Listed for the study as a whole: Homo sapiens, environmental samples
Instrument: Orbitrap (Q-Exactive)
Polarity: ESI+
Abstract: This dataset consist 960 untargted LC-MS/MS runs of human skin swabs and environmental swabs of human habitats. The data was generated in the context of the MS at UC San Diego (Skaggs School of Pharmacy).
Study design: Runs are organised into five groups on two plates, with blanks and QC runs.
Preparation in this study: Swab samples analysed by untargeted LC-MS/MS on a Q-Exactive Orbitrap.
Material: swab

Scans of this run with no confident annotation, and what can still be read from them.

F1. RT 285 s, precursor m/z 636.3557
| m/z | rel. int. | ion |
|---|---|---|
| 227.128 | 100 | C12H19O4+ |
| 125.096 | 78 |  |
| 189.112 | 60 | C9H17O4+ |
| 97.102 | 49 | C7H13+ |
| 415.233 | 39 | C21H35O8+ |
| 107.086 | 28 | C8H11+ |
| 83.086 | 23 | C6H11+ |
| 397.222 | 19 | C21H33O7+ |
| 81.070 | 18 | C6H9+ |
| 123.081 | 17 |  |
Assignment: Ion formula probably C30H54NO13+.

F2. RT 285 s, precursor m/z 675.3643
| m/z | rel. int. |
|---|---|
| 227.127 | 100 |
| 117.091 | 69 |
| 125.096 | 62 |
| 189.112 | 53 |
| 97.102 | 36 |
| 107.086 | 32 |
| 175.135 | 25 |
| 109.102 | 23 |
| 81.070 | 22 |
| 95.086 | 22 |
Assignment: Formula candidates: C39H51N2O8+ (100% of fragment height). Low-mass fragments fit 117.091 C6H13O2+, 109.102 C8H13+, 107.086 C8H11+, 97.102 C7H13+, 95.086 C7H11+, 81.070 C6H9+.

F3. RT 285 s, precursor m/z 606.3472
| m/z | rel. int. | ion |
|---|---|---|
| 227.128 | 100 | C12H19O4+ |
| 401.217 | 51 | C20H33O8+ |
| 189.112 | 49 | C9H17O4+ |
| 125.096 | 48 |  |
| 213.112 | 46 | C11H17O4+ |
| 383.206 | 39 | C20H31O7+ |
| 97.102 | 29 | C7H13+ |
| 415.232 | 27 | C21H35O8+ loss of C8H17NO4 |
| 83.086 | 26 | C6H11+ |
| 553.300 | 23 | C29H45O10+ loss of 2 H2O + NH3 |
Assignment: Ion formula probably C29H52NO12+.

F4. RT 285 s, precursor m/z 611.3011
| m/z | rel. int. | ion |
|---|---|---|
| 611.302 | 100 | C29H48NaO12+ precursor |
| 423.198 | 21 | C20H32NaO8+ loss of C9H16O4 |
| 211.094 | 18 | C9H16NaO4+ |
| 437.214 | 11 | C21H34NaO8+ loss of C8H14O4 |
| 197.078 | 10 | C8H14NaO4+ |
| 227.128 | 9 | C12H19O4+ |
| 125.096 | 7 |  |
| 424.201 | 6 |  |
| 189.112 | 5 | C9H17O4+ |
| 213.112 | 5 | C11H17O4+ |
Assignment: Ion formula probably C29H48NaO12+.

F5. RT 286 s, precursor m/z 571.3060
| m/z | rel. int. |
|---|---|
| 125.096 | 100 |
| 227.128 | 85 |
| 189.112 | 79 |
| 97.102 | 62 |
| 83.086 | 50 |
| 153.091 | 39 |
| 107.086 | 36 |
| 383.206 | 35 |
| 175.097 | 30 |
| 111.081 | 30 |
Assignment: Formula candidates: C27H48NaO11+ (100% of fragment height). Low-mass fragments fit 111.081 C7H11O+, 107.086 C8H11+, 97.102 C7H13+, 83.086 C6H11+.

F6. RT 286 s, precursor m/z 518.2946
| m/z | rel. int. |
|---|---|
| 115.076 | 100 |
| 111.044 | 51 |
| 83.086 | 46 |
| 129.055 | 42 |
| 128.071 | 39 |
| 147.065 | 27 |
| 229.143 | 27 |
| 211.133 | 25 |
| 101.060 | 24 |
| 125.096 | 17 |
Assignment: Formula candidates: C25H44NO10+ (100% of fragment height); C29H44NO5S+ (100% of fragment height). Under C25H44NO10+: fragment formulas: 229.143 C12H21O4+, 211.133 C12H19O3+, 147.065 C6H11O4+, 129.055 C6H9O3+, 115.076 C6H11O2+, 111.044 C6H7O2+, 101.060 C5H9O2+, 83.086 C6H11+.

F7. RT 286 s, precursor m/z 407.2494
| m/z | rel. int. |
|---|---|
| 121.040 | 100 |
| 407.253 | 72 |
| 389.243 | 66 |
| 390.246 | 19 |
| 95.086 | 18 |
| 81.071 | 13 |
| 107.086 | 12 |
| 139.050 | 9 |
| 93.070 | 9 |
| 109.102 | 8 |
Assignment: Low-mass fragments fit 139.050 C6H7N2O2+, 109.102 C8H13+, 107.086 C8H11+, 95.086 C7H11+, 93.070 C7H9+, 81.071 C6H9+.

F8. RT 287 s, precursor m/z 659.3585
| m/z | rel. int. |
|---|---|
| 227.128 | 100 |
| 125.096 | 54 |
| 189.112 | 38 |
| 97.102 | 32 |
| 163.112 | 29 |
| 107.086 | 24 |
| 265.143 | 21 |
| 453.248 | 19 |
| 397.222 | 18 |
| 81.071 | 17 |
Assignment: Formula candidates: C40H51O8+ (96% of fragment height). Low-mass fragments fit 107.086 C8H11+, 97.102 C7H13+, 81.071 C6H9+.

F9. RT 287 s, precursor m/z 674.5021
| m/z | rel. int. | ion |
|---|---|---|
| 117.091 | 100 | C6H13O2+ |
| 227.128 | 57 | C12H19O4+ |
| 175.133 | 38 | C9H19O3+ |
| 125.096 | 27 |  |
| 189.112 | 23 | C9H17O4+ |
| 97.102 | 18 | C7H13+ |
| 115.076 | 16 | C6H11O2+ |
| 107.086 | 15 | C8H11+ |
| 163.112 | 13 | C11H15O+ |
| 415.232 | 12 |  |
Assignment: [M+NH4]+ of C33H68O12; best candidate, uncertain: PPG (11), CC(O)COC(C)COC(C)COC(C)COC(C)COC(C)COC(C)COC(C)COC(C)COC(C)COC(C)CO. A better scan would help confirm this. Estimated probability 0.62.
Possible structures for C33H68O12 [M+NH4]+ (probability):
PPG (11), CC(O)COC(C)COC(C)COC(C)COC(C)COC(C)COC(C)COC(C)COC(C)COC(C)COC(C)CO: 0.62
not listed: 0.38

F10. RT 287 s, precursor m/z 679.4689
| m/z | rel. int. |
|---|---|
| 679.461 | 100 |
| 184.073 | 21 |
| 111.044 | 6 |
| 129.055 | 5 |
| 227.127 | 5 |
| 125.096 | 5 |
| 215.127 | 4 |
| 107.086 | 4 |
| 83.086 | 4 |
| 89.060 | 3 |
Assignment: Low-mass fragments fit 129.055 C6H9O3+, 111.044 C6H7O2+, 107.086 C8H11+, 89.060 C4H9O2+, 83.086 C6H11+.

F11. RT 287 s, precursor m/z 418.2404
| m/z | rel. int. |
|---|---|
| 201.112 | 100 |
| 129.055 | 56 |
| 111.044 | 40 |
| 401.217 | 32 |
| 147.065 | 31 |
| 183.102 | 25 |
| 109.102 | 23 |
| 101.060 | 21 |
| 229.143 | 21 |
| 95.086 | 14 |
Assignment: Formula candidates: C18H37NNaO8+ (90% of fragment height). Low-mass fragments fit 129.055 C6H9O3+, 111.044 C6H7O2+, 109.102 C8H13+, 101.060 C5H9O2+, 95.086 C7H11+.

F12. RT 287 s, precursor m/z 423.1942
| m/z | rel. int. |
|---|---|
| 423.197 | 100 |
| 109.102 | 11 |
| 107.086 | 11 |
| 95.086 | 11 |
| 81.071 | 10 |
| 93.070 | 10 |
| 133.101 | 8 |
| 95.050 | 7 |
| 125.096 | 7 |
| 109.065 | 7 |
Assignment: Formula candidates: C29H27O3+ (100% of fragment height). Low-mass fragments fit 133.101 C10H13+, 109.102 C8H13+, 109.065 C7H9O+, 107.086 C8H11+, 95.086 C7H11+, 95.050 C6H7O+, 93.070 C7H9+, 81.071 C6H9+.

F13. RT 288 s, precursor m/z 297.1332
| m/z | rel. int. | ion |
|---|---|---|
| 133.065 | 100 | C9H9O+ loss of C6H12O5 |
| 95.086 | 14 | C7H11+ |
| 81.070 | 12 | C6H9+ |
| 134.068 | 11 |  |
| 107.086 | 8 | C8H11+ loss of C7H10O6 |
| 121.101 | 8 |  |
| 109.102 | 7 | C8H13+ loss of C7H8O6 |
| 93.070 | 7 | C7H9+ |
| 129.055 | 7 | C6H9O3+ loss of C9H12O3 |
| 279.236 | 7 |  |
Assignment: Likely formula C15H20O6 ([M+H]+, ion C15H21O6+). Estimated probability 0.74.

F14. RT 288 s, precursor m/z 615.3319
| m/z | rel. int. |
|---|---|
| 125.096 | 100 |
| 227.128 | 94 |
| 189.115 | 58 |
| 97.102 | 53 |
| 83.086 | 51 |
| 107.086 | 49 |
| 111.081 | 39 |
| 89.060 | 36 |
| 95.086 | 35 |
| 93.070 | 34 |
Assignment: Formula candidates: C26H51N2O14+ (96% of fragment height). Low-mass fragments fit 111.081 C7H11O+, 107.086 C8H11+, 97.102 C7H13+, 95.086 C7H11+, 93.070 C7H9+, 89.060 C4H9O2+, 83.086 C6H11+.

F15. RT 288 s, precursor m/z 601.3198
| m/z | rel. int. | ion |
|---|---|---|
| 227.128 | 100 | C12H19O4+ |
| 125.096 | 55 |  |
| 189.112 | 54 | C9H17O4+ |
| 123.081 | 54 |  |
| 413.217 | 43 | C21H33O8+ loss of C9H16O4 |
| 97.102 | 35 | C7H13+ |
| 583.310 | 29 | C30H47O11+ loss of H2O |
| 397.222 | 29 | C21H33O7+ |
| 153.091 | 25 | C9H13O2+ |
| 95.086 | 22 | C7H11+ |
Assignment: Likely formula C30H48O12 ([M+H]+, ion C30H49O12+). A better scan would help confirm this. Estimated probability 0.82.
